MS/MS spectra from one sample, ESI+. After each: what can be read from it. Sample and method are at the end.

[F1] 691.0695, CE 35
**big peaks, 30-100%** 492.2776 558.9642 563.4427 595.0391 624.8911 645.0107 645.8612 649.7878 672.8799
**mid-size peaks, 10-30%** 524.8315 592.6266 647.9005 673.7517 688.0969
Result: Likely inorganic or metal-containing ion. Elutes at 43.3 min.

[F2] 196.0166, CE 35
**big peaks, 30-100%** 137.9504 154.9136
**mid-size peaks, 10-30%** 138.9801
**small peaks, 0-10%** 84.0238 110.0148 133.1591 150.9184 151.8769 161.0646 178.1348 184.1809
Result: Likely inorganic or metal-containing ion. Elutes at 42.3 min.

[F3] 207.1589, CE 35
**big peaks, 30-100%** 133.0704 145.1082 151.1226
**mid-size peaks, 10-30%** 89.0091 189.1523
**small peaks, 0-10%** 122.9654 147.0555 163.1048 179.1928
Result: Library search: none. No formula scored well. Low-mass fragments fit 151.1226 C9H15N2+. Elutes at 44.4 min.

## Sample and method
Mass spectrometer: LTQ-FT (Thermo Fisher Scientific)
This injection: blank injection
Title: LC-MS analysis of parsley
